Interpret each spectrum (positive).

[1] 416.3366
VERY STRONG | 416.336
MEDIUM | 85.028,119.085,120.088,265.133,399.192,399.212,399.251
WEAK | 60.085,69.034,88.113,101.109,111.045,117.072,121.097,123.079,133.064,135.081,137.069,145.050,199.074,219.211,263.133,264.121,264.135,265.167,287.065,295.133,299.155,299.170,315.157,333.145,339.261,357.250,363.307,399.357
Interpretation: Ion formula C23H46NO5+; adduct and structure open. Observed at 69 s.

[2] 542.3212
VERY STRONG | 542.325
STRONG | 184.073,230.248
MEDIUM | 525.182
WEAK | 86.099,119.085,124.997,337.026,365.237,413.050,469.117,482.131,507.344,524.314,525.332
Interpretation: Likely the lipid LPC 20:5 (C28H48NO7P, [M+H]+). Observed at 62 s.
Peaks: 184.073 C5H15NO4P+; 230.248 C14H32NO+; 524.314 C28H47NO6P+; 542.325 C28H49NO7P+ precursor

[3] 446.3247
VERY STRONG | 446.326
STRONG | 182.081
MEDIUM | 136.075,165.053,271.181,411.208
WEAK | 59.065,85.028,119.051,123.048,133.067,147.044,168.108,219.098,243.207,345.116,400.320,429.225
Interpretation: Losses from the precursor: CH2O2 to 400.320. Small ions: 85.028 C4H5O2+. No confident formula. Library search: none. Observed at 71 s.

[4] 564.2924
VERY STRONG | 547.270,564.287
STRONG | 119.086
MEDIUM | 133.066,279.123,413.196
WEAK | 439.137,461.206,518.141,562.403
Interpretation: Best ion formula, uncertain: C33H42NO7+. Observed at 86 s.
Peaks: 119.086 C9H11+; 133.066 C9H9O+; 279.123 C15H19O5+; 413.196 C24H29O6+; 547.270 C33H39O7+

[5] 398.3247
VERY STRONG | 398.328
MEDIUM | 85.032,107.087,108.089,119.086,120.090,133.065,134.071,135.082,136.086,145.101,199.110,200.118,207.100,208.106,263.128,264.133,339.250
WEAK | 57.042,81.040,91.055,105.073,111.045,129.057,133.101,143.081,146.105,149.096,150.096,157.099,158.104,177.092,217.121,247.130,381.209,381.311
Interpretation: Small ions: 145.101 C11H13+, 143.081 C6H11N2O2+, 134.071 C7H8N3+, 133.101 C10H13+, 119.086 C9H11+, 111.045 C6H7O2+, 91.055 C7H7+. No confident formula. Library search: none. Observed at 71 s.

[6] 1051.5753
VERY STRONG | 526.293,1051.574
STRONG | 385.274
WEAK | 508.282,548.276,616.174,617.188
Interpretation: Best ion formula, uncertain: C54H89N2O14P2+. Observed at 73 s.

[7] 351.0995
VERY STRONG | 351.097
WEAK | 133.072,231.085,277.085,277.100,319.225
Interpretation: Ion formula C19H20KO4+; adduct and structure open. Another ion of the same compound would help confirm this. Observed at 61 s.

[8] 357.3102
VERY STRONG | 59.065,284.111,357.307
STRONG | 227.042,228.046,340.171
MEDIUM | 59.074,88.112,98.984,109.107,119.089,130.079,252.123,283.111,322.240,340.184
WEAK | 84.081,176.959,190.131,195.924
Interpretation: Small ions: 88.112 C5H14N+, 84.081 C5H10N+. No confident formula. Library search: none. Observed at 64 s.

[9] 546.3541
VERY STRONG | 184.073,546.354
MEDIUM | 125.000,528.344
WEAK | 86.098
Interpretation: Likely formula C28H52NO7P ([M+H]+, ion C28H53NO7P+). Class: Glycerophospholipids. Observed at 89 s.
Peaks: 125.000 C2H6O4P+; 184.073 C5H15NO4P+; 528.344 C28H51NO6P+; 546.354 C28H53NO7P+ precursor

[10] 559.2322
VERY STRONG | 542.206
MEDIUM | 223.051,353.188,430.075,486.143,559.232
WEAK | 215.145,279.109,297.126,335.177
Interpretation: Losses from the precursor: NH3 to 542.206. No confident formula. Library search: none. Observed at 89 s.

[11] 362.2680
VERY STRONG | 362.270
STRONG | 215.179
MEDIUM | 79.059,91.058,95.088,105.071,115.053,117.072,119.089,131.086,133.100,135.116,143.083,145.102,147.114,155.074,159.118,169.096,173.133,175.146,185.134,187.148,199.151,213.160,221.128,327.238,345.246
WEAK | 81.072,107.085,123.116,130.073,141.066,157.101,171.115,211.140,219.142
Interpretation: Ion formula C22H36NO3+; adduct and structure open. Observed at 89 s.

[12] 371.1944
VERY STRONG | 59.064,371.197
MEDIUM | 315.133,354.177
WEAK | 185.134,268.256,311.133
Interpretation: Best ion formula, uncertain: C21H27N2O4+. Another ion of the same compound would help confirm this. Some main peaks are unassigned, so the spectrum may be mixed. Observed at 61 s.

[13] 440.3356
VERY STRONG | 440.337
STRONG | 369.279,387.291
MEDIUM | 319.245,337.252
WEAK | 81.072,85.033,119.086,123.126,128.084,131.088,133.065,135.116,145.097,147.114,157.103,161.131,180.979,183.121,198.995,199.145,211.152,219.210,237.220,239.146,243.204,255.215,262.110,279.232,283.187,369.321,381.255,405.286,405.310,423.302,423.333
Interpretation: [M+NH4]+ of C25H42O5; probably Cholic Acid, Methyl Ester, COC(=O)CCC(C)C1CCC2C3C(O)CC4CC(O)CCC4(C)C3CC(O)C12C or a near isomer. Class: Steroids and steroid derivatives. Observed at 61 s.
Peaks: 119.086 C9H11+; 133.065 C9H9O+; 219.210 C16H27+; 337.252 C24H33O+; 369.279 C25H37O2+; 387.291 C25H39O3+; 440.337 C25H46NO5+ precursor
Chance of each structure for C25H42O5 [M+NH4]+: Cholic Acid, Methyl Ester, COC(=O)CCC(C)C1CCC2C3C(O)CC4CC(O)CCC4(C)C3CC(O)C12C: 0.26; CC(CC(C)C1CCC2C3C(O)CC4CC(O)CCC4(C)C3CC(O)C12C)C(=O)O: 0.06; COC(=O)CCC(C)C1CC(O)C2C3C(O)CC4CC(O)CCC4(C)C3CCC12C: 0.03; none of these: 0.65

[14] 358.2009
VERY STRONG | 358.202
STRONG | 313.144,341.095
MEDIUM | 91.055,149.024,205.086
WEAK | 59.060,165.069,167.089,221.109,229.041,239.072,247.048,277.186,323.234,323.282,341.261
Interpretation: Losses from the precursor: C2H7N to 313.144. Small ions: 91.055 C7H7+. No confident formula. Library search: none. Observed at 64 s.

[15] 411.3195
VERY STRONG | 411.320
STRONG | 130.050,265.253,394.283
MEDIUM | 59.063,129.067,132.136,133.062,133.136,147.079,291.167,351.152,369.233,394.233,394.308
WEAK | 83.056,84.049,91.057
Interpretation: Best ion formula, uncertain: C23H43N2O4+. Observed at 69 s.

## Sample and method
Organism or sample type: Mus musculus
Study design: Mice fed a 5% ethanol diet for 10 days were injected with adenovirus expressing shRNA against Bmal1 or a control shRNA (Lacz) to test how Bmal1 knockdown affects liver metabolism. Liver tissue from each group was pooled. Pooled plasma, lipid standards and pooled experiment samples served as QC and standards.
Genotype: Bmal1 knockdown (shBmal1 adenovirus)
Material: liver tissue (pooled)
Treatment: 5% ethanol diet, 10 days
Method: positive mode
Data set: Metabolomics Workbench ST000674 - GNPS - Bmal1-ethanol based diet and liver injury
Tags: Metabolomics Workbench, ST000674, MS analysis
